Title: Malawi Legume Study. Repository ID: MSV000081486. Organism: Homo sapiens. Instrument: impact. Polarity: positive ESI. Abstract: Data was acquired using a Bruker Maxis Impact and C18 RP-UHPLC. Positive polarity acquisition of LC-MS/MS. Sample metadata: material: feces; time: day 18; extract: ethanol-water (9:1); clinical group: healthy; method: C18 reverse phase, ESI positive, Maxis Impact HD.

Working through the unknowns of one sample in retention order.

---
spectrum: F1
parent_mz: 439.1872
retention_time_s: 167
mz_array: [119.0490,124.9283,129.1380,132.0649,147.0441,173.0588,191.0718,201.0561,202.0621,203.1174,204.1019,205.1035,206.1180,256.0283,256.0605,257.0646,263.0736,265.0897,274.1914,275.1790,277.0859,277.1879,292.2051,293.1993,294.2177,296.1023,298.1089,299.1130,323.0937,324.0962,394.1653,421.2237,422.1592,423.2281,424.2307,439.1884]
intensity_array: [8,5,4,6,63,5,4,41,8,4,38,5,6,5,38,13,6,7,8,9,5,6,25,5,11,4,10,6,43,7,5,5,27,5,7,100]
label: ["C8H7O+",null,"C7H17N2+","C5H10NO3+","C9H7O2+","C11H9O2+","C11H11O3+","C12H9O3+",null,"C12H15N2O+","C12H14NO2+",null,"C12H16NO2+",null,"C14H10NO4+",null,null,null,null,"C21H23+","C18H13O3+",null,"C21H26N+","C20H25N2+",null,null,"C17H16NO4+",null,"C19H15O5+",null,"C23H24NO5+ loss of CH3NO",null,"C24H24NO6+ loss of NH3",null,null,"C24H27N2O6+ precursor"]
ID: Likely formula C24H26N2O6 ([M+H]+, ion C24H27N2O6+).

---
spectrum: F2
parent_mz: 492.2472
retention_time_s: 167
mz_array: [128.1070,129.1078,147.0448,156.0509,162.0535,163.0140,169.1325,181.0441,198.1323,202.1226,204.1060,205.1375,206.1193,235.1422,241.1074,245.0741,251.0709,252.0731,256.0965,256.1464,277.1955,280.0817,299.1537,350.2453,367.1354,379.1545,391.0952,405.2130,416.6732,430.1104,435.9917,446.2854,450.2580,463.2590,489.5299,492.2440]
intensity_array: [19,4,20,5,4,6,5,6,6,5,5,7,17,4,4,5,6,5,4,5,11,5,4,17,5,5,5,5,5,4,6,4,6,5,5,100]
label: ["C7H14NO+",null,"C9H7O2+",null,null,null,null,null,null,"C13H16NO+",null,null,"C12H16NO2+",null,"C12H17O5+",null,"C16H11O3+","C12H11N3NaO2+",null,null,null,null,"C19H20N2Na+",null,null,null,null,"C23H30N2NaO3+ loss of C3H5NO2",null,null,null,null,null,null,null,"C26H35N3NaO5+ precursor"]
ID: Tentative composition C26H35N3NaO5+. This ion alone may not settle the call.

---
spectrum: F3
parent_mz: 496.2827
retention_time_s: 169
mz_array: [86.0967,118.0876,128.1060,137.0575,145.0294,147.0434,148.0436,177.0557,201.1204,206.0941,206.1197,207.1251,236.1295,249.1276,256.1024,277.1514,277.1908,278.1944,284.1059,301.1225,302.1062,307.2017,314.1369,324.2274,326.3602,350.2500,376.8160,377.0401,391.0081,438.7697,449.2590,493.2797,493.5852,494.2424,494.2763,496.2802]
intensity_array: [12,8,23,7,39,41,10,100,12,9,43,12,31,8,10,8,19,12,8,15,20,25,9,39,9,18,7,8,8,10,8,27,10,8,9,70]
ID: Low-mass fragments fit 118.0876 C5H12NO2+, 86.0967 C5H12N+.

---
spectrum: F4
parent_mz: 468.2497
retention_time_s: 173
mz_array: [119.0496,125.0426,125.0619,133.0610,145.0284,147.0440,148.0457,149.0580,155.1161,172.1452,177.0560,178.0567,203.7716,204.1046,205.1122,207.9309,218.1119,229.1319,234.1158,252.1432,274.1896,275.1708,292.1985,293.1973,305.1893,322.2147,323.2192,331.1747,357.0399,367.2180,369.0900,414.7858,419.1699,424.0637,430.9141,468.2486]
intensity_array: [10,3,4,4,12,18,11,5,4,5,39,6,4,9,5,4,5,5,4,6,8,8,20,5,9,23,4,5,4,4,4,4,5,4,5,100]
label: ["C8H7O+",null,null,"C4H9N2O3+","C9H5O2+","C9H7O2+",null,null,null,"C8H18N3O+","C10H9O3+",null,null,null,null,null,"C8H16N3O4+","C14H17N2O+",null,null,"C16H24N3O+",null,null,null,"C22H25O+",null,null,null,null,null,null,null,null,null,null,"C26H34N3O5+ precursor"]
ID: [M+H]+ of C26H33N3O5; a weak lead is COc1cc(C=CC(=O)NCCCNCCCCNC(=O)C=Cc2ccc(O)cc2)ccc1O or something close to it.
Ranked candidates for C26H33N3O5 [M+H]+: COc1cc(C=CC(=O)NCCCNCCCCNC(=O)C=Cc2ccc(O)cc2)ccc1O: 9%; COc1cc(C=CC(=O)N(CCCN)CCCCNC(=O)C=Cc2ccc(O)cc2)ccc1O: 7%; COc1cc(C=CC(=O)N(CCCCN)CCCNC(=O)C=Cc2ccc(O)cc2)ccc1O: 6%; COc1cc(C=CC(=O)NCCCCN(CCCN)C(=O)C=Cc2ccc(O)cc2)ccc1O: 5%; not listed: 73%

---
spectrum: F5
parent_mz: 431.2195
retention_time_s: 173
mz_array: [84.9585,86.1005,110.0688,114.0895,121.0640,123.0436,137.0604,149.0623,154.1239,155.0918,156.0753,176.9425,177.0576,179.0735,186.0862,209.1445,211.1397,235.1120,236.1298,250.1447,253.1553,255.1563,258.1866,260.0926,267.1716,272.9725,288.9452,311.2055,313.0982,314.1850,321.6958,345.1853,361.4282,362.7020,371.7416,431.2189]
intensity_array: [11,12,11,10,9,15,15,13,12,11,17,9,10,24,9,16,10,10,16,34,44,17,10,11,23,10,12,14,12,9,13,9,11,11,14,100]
label: [null,null,null,null,"C8H9O+","C7H7O2+","C8H9O2+",null,"C9H16NO+",null,null,null,null,null,null,null,null,"C17H15O+","C13H18NO3+","C14H20NO3+","C13H21N2O3+","C9H23N2O6+","C17H24NO+","C14H14NO4+","C14H23N2O3+",null,null,null,null,null,null,null,null,null,null,"C23H31N2O6+ precursor"]
ID: Tentative composition C23H31N2O6+.

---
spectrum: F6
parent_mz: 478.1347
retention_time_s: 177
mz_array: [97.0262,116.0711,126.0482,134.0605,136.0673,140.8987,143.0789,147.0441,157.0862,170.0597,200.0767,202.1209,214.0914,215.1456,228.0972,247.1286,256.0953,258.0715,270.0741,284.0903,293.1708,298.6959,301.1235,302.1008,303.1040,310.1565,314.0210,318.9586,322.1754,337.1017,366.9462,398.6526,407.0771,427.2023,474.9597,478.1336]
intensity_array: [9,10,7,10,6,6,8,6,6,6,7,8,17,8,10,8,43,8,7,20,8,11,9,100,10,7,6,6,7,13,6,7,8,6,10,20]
label: [null,"C5H10NO2+",null,"C8H8NO+",null,null,null,"C9H7O2+","C8H13O3+","C11H8NO+","C5H14NO7+",null,"C6H16NO7+",null,null,null,"C15H14NO3+",null,null,"C16H14NO4+",null,null,"C21H17O2+","C16H16NO5+",null,null,null,null,null,null,null,null,"C22H15O8+ loss of H9NO3",null,null,"C22H24NO11+ precursor"]
ID: Tentative composition C22H24NO11+. This scan alone may not settle the call.

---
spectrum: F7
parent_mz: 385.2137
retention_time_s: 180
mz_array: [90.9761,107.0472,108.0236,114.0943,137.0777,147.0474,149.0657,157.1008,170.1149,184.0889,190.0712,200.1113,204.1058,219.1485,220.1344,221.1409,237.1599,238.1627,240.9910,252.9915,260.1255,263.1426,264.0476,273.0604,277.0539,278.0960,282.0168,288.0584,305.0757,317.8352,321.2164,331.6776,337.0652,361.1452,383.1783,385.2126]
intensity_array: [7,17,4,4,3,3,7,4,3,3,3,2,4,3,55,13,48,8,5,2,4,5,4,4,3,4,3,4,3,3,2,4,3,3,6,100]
label: [null,null,null,null,null,null,null,"C12H13+",null,null,null,null,null,"C13H19N2O+","C13H18NO2+",null,"C13H21N2O2+",null,null,null,null,"C19H19O+",null,null,null,null,null,null,null,null,null,null,null,null,null,"C22H29N2O4+ precursor"]
ID: Tentative composition C22H29N2O4+.

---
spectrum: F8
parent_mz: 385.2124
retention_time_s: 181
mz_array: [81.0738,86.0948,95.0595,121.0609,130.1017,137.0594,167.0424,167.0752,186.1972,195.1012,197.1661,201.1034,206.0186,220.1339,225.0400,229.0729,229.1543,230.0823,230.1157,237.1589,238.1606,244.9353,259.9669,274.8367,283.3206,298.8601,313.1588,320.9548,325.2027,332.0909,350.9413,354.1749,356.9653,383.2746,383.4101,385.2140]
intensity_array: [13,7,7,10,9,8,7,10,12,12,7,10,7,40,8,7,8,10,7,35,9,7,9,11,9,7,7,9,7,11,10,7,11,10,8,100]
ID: Tentative composition C22H29N2O4+. This scan alone may not settle the call.

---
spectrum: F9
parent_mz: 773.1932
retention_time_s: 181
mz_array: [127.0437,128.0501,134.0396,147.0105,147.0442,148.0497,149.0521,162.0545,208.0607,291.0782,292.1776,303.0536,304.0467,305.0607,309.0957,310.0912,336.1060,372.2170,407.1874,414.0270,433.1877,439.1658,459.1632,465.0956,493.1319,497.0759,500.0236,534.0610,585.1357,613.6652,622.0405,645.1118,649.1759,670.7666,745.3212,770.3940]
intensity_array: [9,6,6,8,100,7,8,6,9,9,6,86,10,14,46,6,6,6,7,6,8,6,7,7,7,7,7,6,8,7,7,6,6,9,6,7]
label: [null,null,null,null,"C9H7O2+",null,null,null,null,null,null,"C8H15O12+",null,null,"C15H17O7+",null,null,null,"C25H27O5+",null,null,null,"C24H27O9+",null,"C23H25O12+",null,null,null,"C21H29O19+",null,null,"C29H25O17+","C30H33O16+",null,null,null]
ID: Tentative composition C36H37O19+. Likely class: Flavonoids.
Ranked candidates for C36H36O19 [M+H]+: O=C(C=Cc1ccc(O)cc1)OCC1OC(Oc2c(-c3ccc(O)c(O)c3)oc3cc(OC4OC(CO)C(O)C(O)C4O)cc(O)c3c2=O)C(O)C(O)C1O: 15%; Allivictoside G, O=C(C=Cc1ccc(O)cc1)OC1C(Oc2c(-c3ccc(OC4OC(CO)C(O)C(O)C4O)c(O)c3)oc3cc(O)cc(O)c3c2=O)OC(CO)C(O)C1O: 3%; not listed: 82%

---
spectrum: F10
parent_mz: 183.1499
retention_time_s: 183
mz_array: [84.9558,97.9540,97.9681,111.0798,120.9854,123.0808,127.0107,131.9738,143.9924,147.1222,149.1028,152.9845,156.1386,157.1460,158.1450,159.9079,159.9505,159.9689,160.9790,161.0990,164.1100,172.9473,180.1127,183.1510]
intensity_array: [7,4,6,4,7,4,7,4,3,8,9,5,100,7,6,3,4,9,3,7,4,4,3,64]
label: [null,null,null,"C7H11O+ loss of C3H8N2",null,null,null,null,null,null,null,null,"C9H18NO+ loss of HCN",null,null,null,null,null,null,null,null,null,null,"C10H19N2O+ precursor"]
ID: Likely formula C10H18N2O ([M+H]+, ion C10H19N2O+). This scan alone may not settle the call.

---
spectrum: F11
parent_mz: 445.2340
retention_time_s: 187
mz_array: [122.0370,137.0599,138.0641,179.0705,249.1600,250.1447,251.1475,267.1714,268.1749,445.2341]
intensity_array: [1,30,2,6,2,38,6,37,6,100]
label: [null,"C8H9O2+",null,"C10H11O3+","C14H21N2O2+","C14H20NO3+",null,"C14H23N2O3+",null,"C24H33N2O6+ precursor"]
ID: Tentatively JBIR-94, COc1cc(CCC(=O)NCCCCNC(=O)CCc2ccc(O)c(OC)c2)ccc1O (C24H32N2O6, [M+H]+). Likely class: Phenols.
Ranked candidates for C24H32N2O6 [M+H]+: JBIR-94, COc1cc(CCC(=O)NCCCCNC(=O)CCc2ccc(O)c(OC)c2)ccc1O: 67%; not listed: 33%

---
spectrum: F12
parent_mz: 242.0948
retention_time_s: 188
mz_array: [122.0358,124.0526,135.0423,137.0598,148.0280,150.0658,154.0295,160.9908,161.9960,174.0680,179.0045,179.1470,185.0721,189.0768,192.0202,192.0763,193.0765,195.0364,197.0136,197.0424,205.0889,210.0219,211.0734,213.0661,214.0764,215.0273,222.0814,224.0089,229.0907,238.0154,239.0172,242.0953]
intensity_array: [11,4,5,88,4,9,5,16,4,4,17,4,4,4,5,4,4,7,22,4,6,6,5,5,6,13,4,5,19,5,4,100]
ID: Tentative formulas, best first: C13H12N3O2+ 0.11.

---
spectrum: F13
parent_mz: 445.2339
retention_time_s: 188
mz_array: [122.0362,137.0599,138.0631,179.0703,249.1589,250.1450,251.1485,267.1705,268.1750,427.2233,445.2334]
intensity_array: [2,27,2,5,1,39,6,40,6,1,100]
label: [null,"C8H9O2+",null,"C10H11O3+",null,"C14H20NO3+",null,"C14H23N2O3+",null,null,"C24H33N2O6+ precursor"]
ID: Tentatively JBIR-94, COc1cc(CCC(=O)NCCCCNC(=O)CCc2ccc(O)c(OC)c2)ccc1O (C24H32N2O6, [M+H]+).
Ranked candidates for C24H32N2O6 [M+H]+: JBIR-94, COc1cc(CCC(=O)NCCCCNC(=O)CCc2ccc(O)c(OC)c2)ccc1O: 67%; not listed: 33%

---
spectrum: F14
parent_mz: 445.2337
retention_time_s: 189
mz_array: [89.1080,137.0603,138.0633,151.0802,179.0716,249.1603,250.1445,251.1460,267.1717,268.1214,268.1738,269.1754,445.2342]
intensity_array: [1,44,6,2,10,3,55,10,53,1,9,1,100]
label: [null,"C8H9O2+",null,null,"C10H11O3+","C14H21N2O2+","C14H20NO3+",null,"C14H23N2O3+",null,null,null,"C24H33N2O6+ precursor"]
ID: Tentatively JBIR-94, COc1cc(CCC(=O)NCCCCNC(=O)CCc2ccc(O)c(OC)c2)ccc1O (C24H32N2O6, [M+H]+).
Ranked candidates for C24H32N2O6 [M+H]+: JBIR-94, COc1cc(CCC(=O)NCCCCNC(=O)CCc2ccc(O)c(OC)c2)ccc1O: 67%; not listed: 33%

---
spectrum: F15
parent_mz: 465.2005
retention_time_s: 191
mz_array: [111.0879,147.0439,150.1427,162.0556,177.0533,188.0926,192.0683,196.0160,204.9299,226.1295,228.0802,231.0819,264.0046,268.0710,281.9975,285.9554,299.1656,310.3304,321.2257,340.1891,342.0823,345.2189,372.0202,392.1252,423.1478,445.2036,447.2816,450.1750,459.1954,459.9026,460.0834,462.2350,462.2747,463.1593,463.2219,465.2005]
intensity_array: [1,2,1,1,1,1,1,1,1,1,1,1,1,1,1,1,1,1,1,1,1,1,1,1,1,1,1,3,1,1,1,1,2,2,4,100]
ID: Ion formula C24H30N2NaO6+; adduct and structure open. This ion alone may not settle the call.

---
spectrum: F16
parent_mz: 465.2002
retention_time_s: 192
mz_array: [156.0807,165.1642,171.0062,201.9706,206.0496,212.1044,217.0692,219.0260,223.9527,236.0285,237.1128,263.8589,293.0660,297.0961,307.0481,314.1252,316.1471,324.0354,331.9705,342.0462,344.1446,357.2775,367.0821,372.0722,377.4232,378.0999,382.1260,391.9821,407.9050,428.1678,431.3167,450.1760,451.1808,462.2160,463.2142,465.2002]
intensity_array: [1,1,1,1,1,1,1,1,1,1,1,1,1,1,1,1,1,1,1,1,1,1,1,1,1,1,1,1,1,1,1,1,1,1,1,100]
label: ["C11H10N+","C12H21+",null,null,null,"C12H15NNaO+",null,"C9H8NaO5+",null,null,"C13H17O4+",null,null,null,null,null,null,null,null,null,"C17H23NNaO5+",null,null,null,null,null,null,null,null,null,null,null,"C23H28N2NaO6+ loss of CH2",null,null,"C24H30N2NaO6+ precursor"]
ID: Likely formula C24H30N2O6 ([M+Na]+, ion C24H30N2NaO6+). Likely class: Cinnamic acids and derivatives. This ion alone may not settle the call.
